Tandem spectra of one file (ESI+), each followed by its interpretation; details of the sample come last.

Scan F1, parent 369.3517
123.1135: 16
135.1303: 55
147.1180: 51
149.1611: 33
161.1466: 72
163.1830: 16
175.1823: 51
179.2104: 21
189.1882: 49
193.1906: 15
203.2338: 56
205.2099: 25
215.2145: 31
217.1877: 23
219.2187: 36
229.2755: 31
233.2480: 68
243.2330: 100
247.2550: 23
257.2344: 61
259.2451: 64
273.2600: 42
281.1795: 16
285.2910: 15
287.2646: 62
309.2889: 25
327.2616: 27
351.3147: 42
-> The ion is C27H45+. This scan alone may not settle the call. Some main peaks are unassigned, so the spectrum may be mixed. tR 30.2 min.

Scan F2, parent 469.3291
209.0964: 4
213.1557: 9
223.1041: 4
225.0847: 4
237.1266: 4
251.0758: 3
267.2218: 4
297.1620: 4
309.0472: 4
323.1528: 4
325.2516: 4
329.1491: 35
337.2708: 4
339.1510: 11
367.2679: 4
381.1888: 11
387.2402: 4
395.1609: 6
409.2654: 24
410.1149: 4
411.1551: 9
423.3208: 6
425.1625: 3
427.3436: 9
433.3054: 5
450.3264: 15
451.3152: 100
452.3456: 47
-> Best ion formula, uncertain: C28H46NaO4+. This ion alone may not settle the call. tR 30.2 min.

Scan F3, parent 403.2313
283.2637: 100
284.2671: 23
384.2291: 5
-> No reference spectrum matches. Tentative formulas, best first: C20H35O8+, score 0.12. tR 30.3 min.

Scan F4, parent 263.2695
104.9922: 7
132.1385: 100 (C7H18NO+)
-> Best ion formula, uncertain: C14H35N2O2+. tR 30.3 min.

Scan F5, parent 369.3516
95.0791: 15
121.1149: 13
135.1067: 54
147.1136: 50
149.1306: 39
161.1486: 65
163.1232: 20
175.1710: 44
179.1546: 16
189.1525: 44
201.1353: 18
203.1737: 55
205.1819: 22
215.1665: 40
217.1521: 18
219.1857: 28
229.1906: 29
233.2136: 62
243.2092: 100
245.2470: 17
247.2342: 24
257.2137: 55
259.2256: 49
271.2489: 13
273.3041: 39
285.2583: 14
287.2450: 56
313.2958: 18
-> Best ion formula, uncertain: C27H45+. This scan alone may not settle the call. Some main peaks are unassigned, so the spectrum may be mixed. tR 30.4 min.

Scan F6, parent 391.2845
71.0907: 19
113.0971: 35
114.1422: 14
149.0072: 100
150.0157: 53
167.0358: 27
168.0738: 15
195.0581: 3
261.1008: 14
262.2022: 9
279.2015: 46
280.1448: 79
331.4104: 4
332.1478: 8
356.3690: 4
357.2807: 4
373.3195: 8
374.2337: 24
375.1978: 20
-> Best ion formula, uncertain: C24H39O4+. Some main peaks are unassigned, so the spectrum may be mixed. tR 30.6 min.

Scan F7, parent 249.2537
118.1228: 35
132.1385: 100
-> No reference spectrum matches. No confident formula. By mass alone: 132.1385 C7H18NO+, 118.1228 C6H16NO+. tR 30.6 min.

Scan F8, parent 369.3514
95.0854: 4 (C7H11+)
109.1012: 4 (C8H13+)
111.1170: 2 (C8H15+)
121.1012: 3 (C9H13+)
123.1169: 3 (C9H15+)
135.1170: 7 (C10H15+)
147.1171: 8 (C11H15+)
149.1326: 5 (C11H17+)
161.1328: 9 (C12H17+)
163.1484: 3 (C12H19+)
175.1483: 4 (C13H19+)
189.1639: 3 (C14H21+)
201.1639: 2 (C15H21+)
203.1801: 3 (C15H23+)
205.1954: 2 (C15H25+)
215.1796: 4 (C16H23+)
219.2108: 2 (C16H27+)
229.1955: 3 (C17H25+)
233.2272: 3 (C17H29+)
243.2110: 4 (C18H27+)
247.2426: 2 (C18H31+)
257.2270: 4 (C19H29+)
259.2423: 5 (C19H31+)
273.2579: 3 (C20H33+ loss of C7H12)
287.2736: 3 (C21H35+ loss of C6H10)
324.3264: 3
327.0780: 11
369.3522: 100 (C27H45+ (precursor))
-> Tentatively Cholesterol, CC(C)CCCC(C)C1CCC2C3CC=C4CC(O)CCC4(C)C3CCC12C (C27H46O, [M+H-H2O]+). Class: Steroids and steroid derivatives. tR 30.6 min.
Candidates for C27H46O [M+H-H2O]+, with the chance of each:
Cholesterol, CC(C)CCCC(C)C1CCC2C3CC=C4CC(O)CCC4(C)C3CCC12C (0.60)
something else (0.40)

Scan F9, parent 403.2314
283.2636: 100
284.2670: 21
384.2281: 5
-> Best ion formula, uncertain: C20H35O8+. This scan alone may not settle the call. tR 30.7 min.

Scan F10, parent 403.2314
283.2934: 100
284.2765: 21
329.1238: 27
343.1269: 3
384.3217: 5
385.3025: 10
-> Best ion formula, uncertain: C20H35O8+. This scan alone may not settle the call. Some main peaks are unassigned, so the spectrum may be mixed. tR 30.7 min.

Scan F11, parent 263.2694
104.9922: 8
132.1384: 100 (C7H18NO+)
-> Best ion formula, uncertain: C14H35N2O2+. tR 30.7 min.

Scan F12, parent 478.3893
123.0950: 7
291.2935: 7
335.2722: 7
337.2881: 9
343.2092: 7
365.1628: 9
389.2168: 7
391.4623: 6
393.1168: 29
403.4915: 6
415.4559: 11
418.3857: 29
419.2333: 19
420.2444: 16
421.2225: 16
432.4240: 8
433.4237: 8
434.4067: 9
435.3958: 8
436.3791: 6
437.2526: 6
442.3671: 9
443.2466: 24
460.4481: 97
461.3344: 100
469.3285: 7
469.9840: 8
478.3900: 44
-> Best ion formula, uncertain: C29H52NO4+. This scan alone may not settle the call. Some main peaks are unassigned, so the spectrum may be mixed. tR 30.8 min.

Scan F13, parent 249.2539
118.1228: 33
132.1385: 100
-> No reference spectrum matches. No confident formula. By mass alone: 132.1385 C7H18NO+, 118.1228 C6H16NO+. tR 30.8 min.

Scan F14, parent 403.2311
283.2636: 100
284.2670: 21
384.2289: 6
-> Best ion formula, uncertain: C20H35O8+. This scan alone may not settle the call. tR 30.8 min.

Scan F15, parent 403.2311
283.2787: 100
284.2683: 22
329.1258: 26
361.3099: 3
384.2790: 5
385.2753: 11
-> Best ion formula, uncertain: C20H35O8+. This scan alone may not settle the call. Some main peaks are unassigned, so the spectrum may be mixed. tR 30.8 min.

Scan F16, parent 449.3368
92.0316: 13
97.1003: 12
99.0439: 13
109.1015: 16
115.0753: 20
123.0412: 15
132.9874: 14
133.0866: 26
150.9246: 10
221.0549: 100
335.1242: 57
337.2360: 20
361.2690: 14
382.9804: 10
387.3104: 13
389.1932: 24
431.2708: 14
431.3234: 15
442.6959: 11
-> Best ion formula, uncertain: C26H45N2O4+. tR 30.8 min.

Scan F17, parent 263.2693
104.9922: 7
132.1384: 100 (C7H18NO+)
-> Best ion formula, uncertain: C14H35N2O2+. tR 30.9 min.

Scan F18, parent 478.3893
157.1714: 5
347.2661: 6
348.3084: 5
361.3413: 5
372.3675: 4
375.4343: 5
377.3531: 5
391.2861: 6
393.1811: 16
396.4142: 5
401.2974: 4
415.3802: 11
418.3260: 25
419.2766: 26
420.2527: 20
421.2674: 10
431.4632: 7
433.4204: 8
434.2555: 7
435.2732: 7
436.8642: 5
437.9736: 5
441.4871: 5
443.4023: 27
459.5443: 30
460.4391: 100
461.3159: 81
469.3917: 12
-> Best ion formula, uncertain: C29H52NO4+. Some main peaks are unassigned, so the spectrum may be mixed. tR 31.0 min.

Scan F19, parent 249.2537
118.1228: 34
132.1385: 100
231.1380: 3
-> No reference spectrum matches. No confident formula. By mass alone: 132.1385 C7H18NO+, 118.1228 C6H16NO+. tR 31.0 min.

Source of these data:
Acquired on: LTQ Velos ETD
Sample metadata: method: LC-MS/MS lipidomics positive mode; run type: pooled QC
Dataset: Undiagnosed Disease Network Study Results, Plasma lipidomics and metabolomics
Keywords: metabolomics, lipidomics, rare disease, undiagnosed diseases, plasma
